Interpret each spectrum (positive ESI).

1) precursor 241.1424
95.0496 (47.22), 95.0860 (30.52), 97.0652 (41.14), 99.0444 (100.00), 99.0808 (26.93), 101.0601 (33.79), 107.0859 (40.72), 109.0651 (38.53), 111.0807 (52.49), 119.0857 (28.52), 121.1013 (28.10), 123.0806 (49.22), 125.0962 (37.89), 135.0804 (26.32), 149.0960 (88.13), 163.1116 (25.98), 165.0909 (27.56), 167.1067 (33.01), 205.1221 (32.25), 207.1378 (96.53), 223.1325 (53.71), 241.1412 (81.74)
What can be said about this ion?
Losses from the precursor: H2O to 223.1325, 2 H2O to 205.1221, C6H10O4 to 95.0860. Fragments with one fitting formula: 163.1116 C11H15O+, 119.0857 C9H11+, 111.0807 C7H11O+, 109.0651 C7H9O+, 107.0859 C8H11+, 101.0601 C5H9O2+, 99.0808 C6H11O+, 99.0444 C5H7O2+, 97.0652 C6H9O+, 95.0860 C7H11+, 95.0496 C6H7O+. RT = 121 s

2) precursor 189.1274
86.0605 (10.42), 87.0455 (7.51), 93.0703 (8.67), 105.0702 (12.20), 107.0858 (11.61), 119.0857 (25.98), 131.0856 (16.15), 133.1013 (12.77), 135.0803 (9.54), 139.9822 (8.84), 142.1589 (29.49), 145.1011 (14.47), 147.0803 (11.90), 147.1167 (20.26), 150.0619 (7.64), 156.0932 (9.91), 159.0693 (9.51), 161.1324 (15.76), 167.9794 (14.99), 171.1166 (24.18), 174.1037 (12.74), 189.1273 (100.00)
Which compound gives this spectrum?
Composition C13H17O+; not identified further. (p = 1.00). RT = 122 s.
Peak assignments: 93.0703 C7H9+ (loss of C6H8O) | 105.0702 C8H9+ (loss of C5H8O) | 107.0858 C8H11+ (loss of C5H6O) | 119.0857 C9H11+ (loss of C4H6O) | 131.0856 C10H11+ (loss of C3H6O) | 145.1011 C11H13+ (loss of C2H4O) | 147.0803 C10H11O+ (loss of C3H6) | 147.1167 C11H15+ (loss of C2H2O) | 156.0932 C12H12+• | 161.1324 C12H17+ (loss of CO) | 171.1166 C13H15+ (loss of H2O) | 174.1037 C12H14O+• | 189.1273 precursor

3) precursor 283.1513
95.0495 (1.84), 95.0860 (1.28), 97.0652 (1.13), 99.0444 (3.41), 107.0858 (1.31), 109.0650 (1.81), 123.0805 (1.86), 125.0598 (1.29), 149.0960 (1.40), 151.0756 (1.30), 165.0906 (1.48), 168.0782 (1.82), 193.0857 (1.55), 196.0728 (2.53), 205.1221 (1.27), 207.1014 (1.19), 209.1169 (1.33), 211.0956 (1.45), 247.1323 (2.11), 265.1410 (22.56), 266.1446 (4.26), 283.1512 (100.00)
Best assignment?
C13H24NaO5+; most likely C13H24O5 as [M+Na]+. No structure assigned. (p = 0.84). RT = 123 s.
Peak assignments: 95.0495 C6H7O+ | 95.0860 C7H11+ | 97.0652 C6H9O+ | 99.0444 C5H7O2+ | 107.0858 C8H11+ | 109.0650 C7H9O+ | 125.0598 C7H9O2+ | 151.0756 C9H11O2+ | 165.0906 C10H13O2+ | 205.1221 C13H17O2+ (loss of H7NaO3) | 209.1169 C12H17O3+ (loss of CH7NaO2) | 265.1410 C13H22NaO4+ (loss of H2O) | 283.1512 precursor

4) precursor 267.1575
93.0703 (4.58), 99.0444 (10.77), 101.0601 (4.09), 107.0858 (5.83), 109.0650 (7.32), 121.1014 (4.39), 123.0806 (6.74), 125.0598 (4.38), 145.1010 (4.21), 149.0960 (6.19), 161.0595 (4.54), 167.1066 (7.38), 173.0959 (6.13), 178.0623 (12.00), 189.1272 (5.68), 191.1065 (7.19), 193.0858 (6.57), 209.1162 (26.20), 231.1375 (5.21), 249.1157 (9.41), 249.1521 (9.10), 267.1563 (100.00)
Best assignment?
Losses from the precursor: 2 H2O to 231.1375. Fragments with one fitting formula: 145.1010 C11H13+, 125.0598 C7H9O2+, 109.0650 C7H9O+, 107.0858 C8H11+, 101.0601 C5H9O2+, 99.0444 C5H7O2+, 93.0703 C7H9+. RT = 124 s

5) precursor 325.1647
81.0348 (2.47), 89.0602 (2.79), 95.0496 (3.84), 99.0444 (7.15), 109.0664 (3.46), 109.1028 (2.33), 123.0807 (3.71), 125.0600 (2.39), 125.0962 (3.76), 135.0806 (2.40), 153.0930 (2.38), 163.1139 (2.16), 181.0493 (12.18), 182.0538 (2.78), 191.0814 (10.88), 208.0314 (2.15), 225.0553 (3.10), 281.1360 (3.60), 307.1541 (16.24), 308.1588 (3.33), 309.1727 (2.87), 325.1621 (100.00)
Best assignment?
Losses from the precursor: H2O to 307.1541. Fragments with one fitting formula: 125.0600 C7H9O2+, 99.0444 C5H7O2+, 95.0496 C6H7O+, 89.0602 C4H9O2+. Commonly read as 89.0602 (polyethylene glycol unit), though other structures fit. RT = 124 s

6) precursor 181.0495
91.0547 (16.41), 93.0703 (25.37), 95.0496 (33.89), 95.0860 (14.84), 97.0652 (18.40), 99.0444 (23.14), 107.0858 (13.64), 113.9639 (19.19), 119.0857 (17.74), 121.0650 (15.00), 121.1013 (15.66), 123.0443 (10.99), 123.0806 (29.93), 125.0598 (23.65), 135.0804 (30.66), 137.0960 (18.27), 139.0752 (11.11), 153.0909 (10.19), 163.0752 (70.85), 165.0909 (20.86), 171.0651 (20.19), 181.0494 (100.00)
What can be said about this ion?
Composition C9H9O4+; not identified further. RT = 125 s

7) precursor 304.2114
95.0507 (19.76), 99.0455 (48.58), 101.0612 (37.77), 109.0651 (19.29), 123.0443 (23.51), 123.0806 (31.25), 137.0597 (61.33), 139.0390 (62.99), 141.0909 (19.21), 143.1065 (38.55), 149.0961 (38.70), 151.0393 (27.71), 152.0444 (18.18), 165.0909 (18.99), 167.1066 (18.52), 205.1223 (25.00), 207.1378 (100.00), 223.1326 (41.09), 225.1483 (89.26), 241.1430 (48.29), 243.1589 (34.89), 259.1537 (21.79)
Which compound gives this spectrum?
C15H30NO5+; most likely C15H26O5 as [M+NH4]+. No structure assigned. A better scan would help confirm this. (p = 0.72). RT = 127 s.
Peak assignments: 109.0651 C7H9O+ | 123.0443 C7H7O2+ | 137.0597 C8H9O2+ | 139.0390 C7H7O3+ | 141.0909 C8H13O2+ | 143.1065 C8H15O2+ | 151.0393 C8H7O3+ | 165.0909 C10H13O2+ | 167.1066 C10H15O2+ | 205.1223 C13H17O2+ (loss of C2H13NO3) | 207.1378 C13H19O2+ (loss of C2H11NO3) | 223.1326 C13H19O3+ (loss of C2H11NO2) | 225.1483 C13H21O3+ (loss of C2H9NO2) | 241.1430 C13H21O4+ (loss of C2H9NO) | 243.1589 C13H23O4+ (loss of C2H7NO) | 259.1537 C13H23O5+ (loss of C2H7N)

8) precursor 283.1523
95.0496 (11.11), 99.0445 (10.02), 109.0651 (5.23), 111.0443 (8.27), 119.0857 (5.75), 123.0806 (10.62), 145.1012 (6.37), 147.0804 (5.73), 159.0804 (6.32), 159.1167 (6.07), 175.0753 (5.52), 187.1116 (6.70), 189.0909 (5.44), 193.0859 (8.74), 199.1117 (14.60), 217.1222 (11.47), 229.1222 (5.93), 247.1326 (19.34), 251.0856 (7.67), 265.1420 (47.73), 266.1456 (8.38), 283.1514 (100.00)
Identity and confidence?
Losses from the precursor: H2O to 265.1420, 2 H2O to 247.1326. Fragments with one fitting formula: 159.1167 C12H15+, 145.1012 C11H13+, 119.0857 C9H11+, 99.0445 C5H7O2+. RT = 129 s

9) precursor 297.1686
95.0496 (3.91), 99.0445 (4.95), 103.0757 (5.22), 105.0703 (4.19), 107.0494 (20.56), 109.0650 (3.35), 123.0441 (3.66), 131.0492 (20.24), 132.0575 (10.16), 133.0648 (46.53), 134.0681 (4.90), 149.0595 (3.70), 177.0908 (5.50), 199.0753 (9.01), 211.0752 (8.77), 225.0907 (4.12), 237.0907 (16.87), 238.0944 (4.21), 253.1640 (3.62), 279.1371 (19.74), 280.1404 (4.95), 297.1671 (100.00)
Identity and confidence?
Ranked ion formulas (unconfirmed): C16H25O5+ 0.27. Fragments with one fitting formula: 123.0441 C7H7O2+, 109.0650 C7H9O+, 107.0494 C7H7O+, 105.0703 C8H9+, 103.0757 C5H11O2+, 99.0445 C5H7O2+, 95.0496 C6H7O+. RT = 136 s

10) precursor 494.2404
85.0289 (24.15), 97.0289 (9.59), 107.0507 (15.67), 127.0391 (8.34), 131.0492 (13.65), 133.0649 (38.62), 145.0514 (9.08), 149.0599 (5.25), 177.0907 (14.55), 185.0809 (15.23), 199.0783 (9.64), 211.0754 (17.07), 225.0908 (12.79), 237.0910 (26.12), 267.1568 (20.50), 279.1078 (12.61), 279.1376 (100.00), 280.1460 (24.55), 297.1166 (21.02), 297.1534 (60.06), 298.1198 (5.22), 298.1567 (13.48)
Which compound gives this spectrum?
C25H36NO9+; most likely C25H32O9 as [M+NH4]+. No structure assigned. (p = 0.95). RT = 137 s.
Peak assignments: 85.0289 C4H5O2+ | 97.0289 C5H5O2+ | 127.0391 C6H7O3+ | 131.0492 C9H7O+ | 133.0649 C9H9O+ | 149.0599 C9H9O2+ | 177.0907 C11H13O2+ | 185.0809 C9H13O4+ | 211.0754 C14H11O2+ | 225.0908 C15H13O2+ | 237.0910 C16H13O2+ | 279.1078 C11H19O8+ | 280.1460 C19H20O2+• | 297.1534 C12H25O8+

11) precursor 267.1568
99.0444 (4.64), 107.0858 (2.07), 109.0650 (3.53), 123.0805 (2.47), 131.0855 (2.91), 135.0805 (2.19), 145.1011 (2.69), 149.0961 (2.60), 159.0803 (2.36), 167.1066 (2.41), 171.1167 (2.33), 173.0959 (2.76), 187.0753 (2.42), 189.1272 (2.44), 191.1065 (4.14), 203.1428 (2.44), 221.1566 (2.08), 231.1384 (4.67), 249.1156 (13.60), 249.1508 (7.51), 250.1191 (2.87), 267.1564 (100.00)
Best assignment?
Tentative composition C13H24NaO4+. This spectrum alone may not be enough to confirm it. (p = 0.72). RT = 138 s.
Peak assignments: 99.0444 C5H7O2+ | 107.0858 C8H11+ | 109.0650 C7H9O+ | 131.0855 C10H11+ | 145.1011 C11H13+ | 167.1066 C10H15O2+ | 171.1167 C13H15+ (loss of H9NaO4) | 189.1272 C13H17O+ (loss of H7NaO3) | 267.1564 precursor
Possible structures for C13H24O4 [M+Na]+ (probability): Brassylic acid, O=C(O)CCCCCCCCCCCC(=O)O: 23% | CC(C)C(O)C1(C)CCC(C(=O)O)C(C)(C)O1: 3% | something else: 74%

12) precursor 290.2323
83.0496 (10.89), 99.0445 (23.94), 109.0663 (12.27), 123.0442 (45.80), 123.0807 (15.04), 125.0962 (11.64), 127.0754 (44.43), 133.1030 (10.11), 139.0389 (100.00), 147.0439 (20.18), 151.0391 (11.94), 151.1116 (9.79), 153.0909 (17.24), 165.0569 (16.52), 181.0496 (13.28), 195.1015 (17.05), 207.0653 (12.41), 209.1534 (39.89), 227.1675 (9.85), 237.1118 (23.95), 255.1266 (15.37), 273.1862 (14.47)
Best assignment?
Tentative composition C15H32NO4+. A better scan would help confirm this. RT = 138 s

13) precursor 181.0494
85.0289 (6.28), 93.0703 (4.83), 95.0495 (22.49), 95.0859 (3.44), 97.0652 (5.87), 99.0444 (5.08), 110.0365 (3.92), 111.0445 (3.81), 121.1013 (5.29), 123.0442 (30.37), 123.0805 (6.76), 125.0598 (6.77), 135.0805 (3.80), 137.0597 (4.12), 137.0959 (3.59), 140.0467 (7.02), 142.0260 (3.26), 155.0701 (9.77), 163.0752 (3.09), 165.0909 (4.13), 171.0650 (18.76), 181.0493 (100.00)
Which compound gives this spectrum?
[M+H-H2O]+ of C9H10O5; probably Syringic acid, COc1cc(C(=O)O)cc(OC)c1O or a near isomer. (p = 0.83). RT = 143 s.
Peak assignments: 85.0289 C4H5O2+ (loss of C5H4O2) | 93.0703 C7H9+ (loss of C2O4) | 95.0495 C6H7O+ (loss of C3H2O3) | 97.0652 C6H9O+ (loss of C3O3) | 99.0444 C5H7O2+ (loss of C4H2O2) | 110.0365 C6H6O2+• | 111.0445 C6H7O2+ (loss of C3H2O2) | 123.0442 C7H7O2+ (loss of C2H2O2) | 125.0598 C7H9O2+ (loss of C2O2) | 137.0597 C8H9O2+ (loss of CO2) | 140.0467 C7H8O3+• | 142.0260 C6H6O4+• | 181.0493 precursor
Possible structures for C9H10O5 [M+H-H2O]+ (probability): Syringic acid, COc1cc(C(=O)O)cc(OC)c1O: 41% | something else: 59%

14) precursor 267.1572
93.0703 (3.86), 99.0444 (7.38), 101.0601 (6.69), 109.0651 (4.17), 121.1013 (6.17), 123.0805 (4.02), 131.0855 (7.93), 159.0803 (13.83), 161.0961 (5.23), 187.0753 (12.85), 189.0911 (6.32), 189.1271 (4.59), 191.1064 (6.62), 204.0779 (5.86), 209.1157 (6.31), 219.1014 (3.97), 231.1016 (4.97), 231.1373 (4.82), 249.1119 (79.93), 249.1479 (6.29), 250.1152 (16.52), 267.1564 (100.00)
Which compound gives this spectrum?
Fragments with one fitting formula: 131.0855 C10H11+, 101.0601 C5H9O2+, 99.0444 C5H7O2+. RT = 144 s

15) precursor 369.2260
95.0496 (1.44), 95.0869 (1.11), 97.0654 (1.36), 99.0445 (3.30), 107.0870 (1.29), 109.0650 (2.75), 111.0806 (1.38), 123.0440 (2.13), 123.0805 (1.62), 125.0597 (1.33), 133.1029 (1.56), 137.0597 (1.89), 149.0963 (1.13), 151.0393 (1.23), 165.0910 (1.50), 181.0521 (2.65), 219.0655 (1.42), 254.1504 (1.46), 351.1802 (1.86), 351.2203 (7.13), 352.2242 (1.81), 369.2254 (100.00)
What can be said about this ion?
Tentative composition C20H33O6+. A better scan would help confirm this. RT = 144 s

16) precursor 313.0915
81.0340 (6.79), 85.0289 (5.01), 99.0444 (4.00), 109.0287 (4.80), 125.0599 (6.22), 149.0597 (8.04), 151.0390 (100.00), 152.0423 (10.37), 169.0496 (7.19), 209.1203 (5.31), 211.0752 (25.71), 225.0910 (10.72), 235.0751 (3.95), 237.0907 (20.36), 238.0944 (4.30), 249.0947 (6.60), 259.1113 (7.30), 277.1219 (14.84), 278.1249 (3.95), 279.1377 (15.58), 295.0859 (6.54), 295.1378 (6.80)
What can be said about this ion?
Tentative composition C14H17O8+. (p = 0.88). RT = 145 s.
Peak assignments: 81.0340 C5H5O+ | 85.0289 C4H5O2+ | 109.0287 C6H5O2+ | 125.0599 C7H9O2+ | 149.0597 C9H9O2+ | 151.0390 C8H7O3+ | 169.0496 C8H9O4+

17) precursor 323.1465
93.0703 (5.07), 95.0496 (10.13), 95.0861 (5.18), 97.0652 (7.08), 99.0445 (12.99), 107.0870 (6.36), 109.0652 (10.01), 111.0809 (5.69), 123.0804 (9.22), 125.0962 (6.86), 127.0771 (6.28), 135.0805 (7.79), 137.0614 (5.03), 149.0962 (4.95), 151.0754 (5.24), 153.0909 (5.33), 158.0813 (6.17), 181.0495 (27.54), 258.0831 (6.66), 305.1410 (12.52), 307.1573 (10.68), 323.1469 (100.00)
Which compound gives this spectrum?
C15H24NaO6+; most likely C15H24O6 as [M+Na]+. No structure assigned. A better scan would help confirm this. (p = 0.71). RT = 145 s.
Peak assignments: 93.0703 C7H9+ | 95.0496 C6H7O+ | 95.0861 C7H11+ | 97.0652 C6H9O+ | 99.0445 C5H7O2+ | 109.0652 C7H9O+ | 111.0809 C7H11O+ | 151.0754 C9H11O2+ | 153.0909 C9H13O2+ | 181.0495 C9H9O4+ | 323.1469 precursor

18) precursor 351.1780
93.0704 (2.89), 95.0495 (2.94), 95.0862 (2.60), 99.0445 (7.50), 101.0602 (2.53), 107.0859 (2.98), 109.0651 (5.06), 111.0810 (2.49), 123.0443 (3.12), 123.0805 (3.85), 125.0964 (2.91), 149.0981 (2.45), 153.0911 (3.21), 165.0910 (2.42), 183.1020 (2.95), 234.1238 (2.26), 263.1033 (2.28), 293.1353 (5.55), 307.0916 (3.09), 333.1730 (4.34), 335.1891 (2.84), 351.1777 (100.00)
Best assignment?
Fragments with one fitting formula: 123.0443 C7H7O2+, 111.0810 C7H11O+, 109.0651 C7H9O+, 107.0859 C8H11+, 101.0602 C5H9O2+, 99.0445 C5H7O2+, 95.0862 C7H11+, 95.0495 C6H7O+, 93.0704 C7H9+. RT = 146 s

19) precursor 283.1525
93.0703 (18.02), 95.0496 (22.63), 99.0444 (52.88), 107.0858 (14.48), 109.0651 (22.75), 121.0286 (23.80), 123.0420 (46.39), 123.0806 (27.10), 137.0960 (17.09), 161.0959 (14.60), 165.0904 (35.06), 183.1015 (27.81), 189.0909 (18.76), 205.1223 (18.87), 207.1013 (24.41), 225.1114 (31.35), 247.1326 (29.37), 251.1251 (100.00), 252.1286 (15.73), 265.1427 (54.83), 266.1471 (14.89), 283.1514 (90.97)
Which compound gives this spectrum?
Losses from the precursor: H2O to 265.1427, 2 H2O to 247.1326, C6H10O4 to 137.0960. Fragments with one fitting formula: 137.0960 C9H13O+, 109.0651 C7H9O+, 107.0858 C8H11+, 99.0444 C5H7O2+, 95.0496 C6H7O+, 93.0703 C7H9+. RT = 146 s

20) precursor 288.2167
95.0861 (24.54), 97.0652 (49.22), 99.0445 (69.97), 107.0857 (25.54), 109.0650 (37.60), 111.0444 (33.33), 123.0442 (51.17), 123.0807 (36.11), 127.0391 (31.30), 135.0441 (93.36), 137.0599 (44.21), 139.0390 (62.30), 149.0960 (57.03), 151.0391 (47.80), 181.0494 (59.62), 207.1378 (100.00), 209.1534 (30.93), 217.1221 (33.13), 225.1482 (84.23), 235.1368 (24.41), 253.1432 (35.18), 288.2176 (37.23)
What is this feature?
C15H30NO4+; most likely C15H26O4 as [M+NH4]+. No structure assigned. (p = 0.81). RT = 147 s.
Peak assignments: 95.0861 C7H11+ | 97.0652 C6H9O+ | 99.0445 C5H7O2+ | 107.0857 C8H11+ | 109.0650 C7H9O+ | 111.0444 C6H7O2+ | 123.0442 C7H7O2+ | 127.0391 C6H7O3+ | 135.0441 C8H7O2+ | 137.0599 C8H9O2+ | 139.0390 C7H7O3+ | 207.1378 C13H19O2+ (loss of C2H11NO2) | 209.1534 C13H21O2+ (loss of C2H9NO2) | 225.1482 C13H21O3+ (loss of C2H9NO) | 288.2176 precursor

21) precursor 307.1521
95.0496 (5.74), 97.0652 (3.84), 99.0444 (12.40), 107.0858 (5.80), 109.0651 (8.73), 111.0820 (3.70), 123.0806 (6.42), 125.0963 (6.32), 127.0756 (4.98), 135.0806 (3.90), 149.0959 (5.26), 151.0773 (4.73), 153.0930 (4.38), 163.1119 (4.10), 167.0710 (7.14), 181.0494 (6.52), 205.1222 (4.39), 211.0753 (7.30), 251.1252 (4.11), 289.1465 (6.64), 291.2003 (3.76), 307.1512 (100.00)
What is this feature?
C15H24NaO5+; most likely C15H24O5 as [M+Na]+. No structure assigned. (p = 0.86). RT = 147 s.
Peak assignments: 95.0496 C6H7O+ | 97.0652 C6H9O+ | 99.0444 C5H7O2+ | 107.0858 C8H11+ | 109.0651 C7H9O+ | 127.0756 C7H11O2+ | 163.1119 C11H15O+ | 167.0710 C9H11O3+ | 181.0494 C9H9O4+ | 205.1222 C13H17O2+ | 251.1252 C12H20NaO4+ (loss of C3H4O) | 307.1512 precursor

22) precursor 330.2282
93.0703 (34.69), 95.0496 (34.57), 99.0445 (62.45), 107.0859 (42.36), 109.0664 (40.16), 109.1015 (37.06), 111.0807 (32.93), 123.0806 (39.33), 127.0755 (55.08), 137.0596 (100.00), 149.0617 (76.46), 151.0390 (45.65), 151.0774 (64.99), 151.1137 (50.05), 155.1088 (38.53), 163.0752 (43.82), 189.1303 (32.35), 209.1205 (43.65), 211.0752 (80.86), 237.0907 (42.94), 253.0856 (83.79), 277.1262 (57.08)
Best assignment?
Tentative composition C17H32NO5+. A better scan would help confirm this. Some main peaks are unassigned, so the spectrum may be mixed. RT = 147 s

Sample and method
Listed for the study as a whole: Homo sapiens, environmental samples
Instrument: Orbitrap (Q-Exactive)
Study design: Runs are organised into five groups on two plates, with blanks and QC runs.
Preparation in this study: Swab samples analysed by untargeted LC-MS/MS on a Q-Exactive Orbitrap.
Material: swab
MassIVE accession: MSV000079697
